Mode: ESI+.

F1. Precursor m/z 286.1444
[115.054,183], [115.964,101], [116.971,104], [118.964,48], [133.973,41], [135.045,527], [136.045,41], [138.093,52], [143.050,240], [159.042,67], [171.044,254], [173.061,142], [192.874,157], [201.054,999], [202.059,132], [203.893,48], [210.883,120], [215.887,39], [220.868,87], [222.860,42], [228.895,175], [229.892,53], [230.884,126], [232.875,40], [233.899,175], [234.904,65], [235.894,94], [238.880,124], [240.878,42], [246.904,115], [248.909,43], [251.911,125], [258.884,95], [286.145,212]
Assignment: The ion is C17H20NO3+. This scan alone may not settle the call. Elutes at 641 s.

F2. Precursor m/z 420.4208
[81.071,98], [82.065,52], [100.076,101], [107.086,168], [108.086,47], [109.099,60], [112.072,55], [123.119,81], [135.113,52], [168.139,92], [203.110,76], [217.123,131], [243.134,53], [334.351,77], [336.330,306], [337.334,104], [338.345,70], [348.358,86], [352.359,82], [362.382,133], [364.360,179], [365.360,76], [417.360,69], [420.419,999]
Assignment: By mass alone: 107.086 C8H11+, 100.076 C5H10NO+, 82.065 C5H8N+. Elutes at 643 s.

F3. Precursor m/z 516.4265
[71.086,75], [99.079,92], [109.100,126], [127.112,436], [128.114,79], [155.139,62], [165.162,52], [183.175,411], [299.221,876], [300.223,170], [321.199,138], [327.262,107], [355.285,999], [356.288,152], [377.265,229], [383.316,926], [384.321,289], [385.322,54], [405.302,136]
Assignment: Best ion formula, uncertain: C29H58NO6+. Elutes at 647 s.

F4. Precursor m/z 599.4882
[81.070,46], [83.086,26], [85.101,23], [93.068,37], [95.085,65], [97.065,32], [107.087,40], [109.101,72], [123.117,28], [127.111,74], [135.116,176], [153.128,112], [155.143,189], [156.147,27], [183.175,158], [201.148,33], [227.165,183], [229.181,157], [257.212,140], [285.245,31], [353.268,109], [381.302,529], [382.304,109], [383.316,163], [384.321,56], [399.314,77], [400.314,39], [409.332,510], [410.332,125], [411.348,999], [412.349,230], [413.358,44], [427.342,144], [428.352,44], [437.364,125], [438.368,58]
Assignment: Best ion formula, uncertain: C35H67O7+. This scan alone may not settle the call. Elutes at 648 s.

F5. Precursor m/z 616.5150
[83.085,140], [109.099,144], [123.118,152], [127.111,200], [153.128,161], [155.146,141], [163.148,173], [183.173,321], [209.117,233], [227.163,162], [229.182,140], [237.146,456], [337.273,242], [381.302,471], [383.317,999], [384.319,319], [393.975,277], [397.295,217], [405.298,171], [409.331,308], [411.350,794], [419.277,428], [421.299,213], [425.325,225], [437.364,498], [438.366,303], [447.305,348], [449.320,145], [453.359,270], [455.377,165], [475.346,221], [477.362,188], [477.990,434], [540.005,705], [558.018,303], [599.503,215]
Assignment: The ion is C35H70NO7+. This scan alone may not settle the call. Much of the strong signal is not assigned to this ion. Elutes at 649 s.

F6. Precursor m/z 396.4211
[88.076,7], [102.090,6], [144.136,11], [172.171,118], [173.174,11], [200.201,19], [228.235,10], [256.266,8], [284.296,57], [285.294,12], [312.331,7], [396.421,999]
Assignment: The ion is C26H54NO+. This scan alone may not settle the call. Elutes at 651 s.

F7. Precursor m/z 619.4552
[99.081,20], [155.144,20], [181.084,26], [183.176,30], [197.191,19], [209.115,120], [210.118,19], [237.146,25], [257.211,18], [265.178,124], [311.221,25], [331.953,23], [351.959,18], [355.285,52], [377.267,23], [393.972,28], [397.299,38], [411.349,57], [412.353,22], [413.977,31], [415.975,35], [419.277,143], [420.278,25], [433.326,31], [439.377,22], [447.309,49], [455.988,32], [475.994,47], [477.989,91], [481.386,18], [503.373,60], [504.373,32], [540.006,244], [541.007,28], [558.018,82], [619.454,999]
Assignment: Fragment formulas: 419.277 C23H40NaO5+, 265.178 C14H26NaO3+, 209.115 C10H18NaO3+. Best ion formula, uncertain: C35H64NaO7+. Elutes at 663 s.

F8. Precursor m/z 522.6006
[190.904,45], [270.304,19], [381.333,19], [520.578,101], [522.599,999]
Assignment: Reads as inorganic or metal-containing ion. (p = 0.65). Elutes at 665 s.

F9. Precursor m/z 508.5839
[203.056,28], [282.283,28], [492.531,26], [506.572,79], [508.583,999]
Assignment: Best ion formula, uncertain: C35H74N+. This scan alone may not settle the call. Elutes at 665 s.

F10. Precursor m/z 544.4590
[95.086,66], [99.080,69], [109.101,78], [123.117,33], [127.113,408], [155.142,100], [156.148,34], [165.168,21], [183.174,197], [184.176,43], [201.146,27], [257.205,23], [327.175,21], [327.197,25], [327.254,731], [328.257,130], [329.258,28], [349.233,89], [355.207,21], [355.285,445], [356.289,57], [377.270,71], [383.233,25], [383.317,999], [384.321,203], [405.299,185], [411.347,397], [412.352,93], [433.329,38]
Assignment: Fragments: 355.285 C21H39O4+, 127.113 C8H15O+. The ion is C31H62NO6+. Elutes at 673 s.

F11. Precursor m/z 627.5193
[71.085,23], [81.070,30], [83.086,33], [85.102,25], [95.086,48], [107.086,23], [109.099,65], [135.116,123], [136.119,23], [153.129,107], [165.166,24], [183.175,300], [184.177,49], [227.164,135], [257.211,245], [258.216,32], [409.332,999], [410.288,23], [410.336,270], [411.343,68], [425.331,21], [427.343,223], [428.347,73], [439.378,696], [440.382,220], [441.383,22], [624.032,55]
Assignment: Fragments: 439.378 C27H51O4+, 427.343 C25H47O5+, 409.332 C25H45O4+, 257.211 C15H29O3+, 227.164 C13H23O3+, 183.175 C12H23O+. Best ion formula, uncertain: C37H71O7+. Elutes at 674 s.

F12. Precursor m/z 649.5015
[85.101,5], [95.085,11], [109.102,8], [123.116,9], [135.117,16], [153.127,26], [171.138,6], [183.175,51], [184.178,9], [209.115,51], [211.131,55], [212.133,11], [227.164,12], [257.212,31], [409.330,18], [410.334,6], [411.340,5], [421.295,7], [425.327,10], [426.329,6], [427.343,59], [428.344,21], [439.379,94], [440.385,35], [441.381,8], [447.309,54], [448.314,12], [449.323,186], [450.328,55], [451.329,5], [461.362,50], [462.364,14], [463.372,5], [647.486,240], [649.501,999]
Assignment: Best ion formula, uncertain: C37H70NaO7+. This ion alone may not settle the call. (p = 0.69). Elutes at 681 s.

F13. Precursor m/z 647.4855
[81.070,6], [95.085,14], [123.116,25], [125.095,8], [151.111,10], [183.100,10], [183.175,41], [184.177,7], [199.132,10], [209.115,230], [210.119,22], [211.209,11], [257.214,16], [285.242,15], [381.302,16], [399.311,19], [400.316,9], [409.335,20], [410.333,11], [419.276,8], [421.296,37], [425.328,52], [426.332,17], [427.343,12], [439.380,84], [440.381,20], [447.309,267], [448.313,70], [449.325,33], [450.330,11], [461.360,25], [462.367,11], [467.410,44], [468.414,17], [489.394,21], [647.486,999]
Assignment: Assigned ions: 467.410 C29H55O4+, 447.309 C25H44NaO5+, 209.115 C10H18NaO3+. Best ion formula, uncertain: C37H68NaO7+. Elutes at 683 s.

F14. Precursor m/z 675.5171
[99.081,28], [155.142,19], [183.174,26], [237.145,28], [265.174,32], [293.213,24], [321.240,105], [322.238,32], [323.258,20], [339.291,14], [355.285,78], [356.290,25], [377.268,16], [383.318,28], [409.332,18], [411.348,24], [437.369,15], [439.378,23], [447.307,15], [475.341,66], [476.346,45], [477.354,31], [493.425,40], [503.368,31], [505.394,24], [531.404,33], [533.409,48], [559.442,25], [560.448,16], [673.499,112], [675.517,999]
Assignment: Best ion formula, uncertain: C39H72NaO7+. This scan alone may not settle the call. Elutes at 695 s.

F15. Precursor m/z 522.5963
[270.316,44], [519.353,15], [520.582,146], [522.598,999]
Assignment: Best ion formula, uncertain: C36H76N+. Elutes at 696 s.

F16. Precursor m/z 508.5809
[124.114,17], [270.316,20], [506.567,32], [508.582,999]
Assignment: Best ion formula, uncertain: C35H74N+. Elutes at 697 s.

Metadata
Source given for the study: food metagenome
Acquired on: maXis
Material: food and beverage
Extract: ethanol
Method: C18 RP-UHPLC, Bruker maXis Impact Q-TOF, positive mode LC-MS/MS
Project: Global Foodomics dataset 3500
Accession: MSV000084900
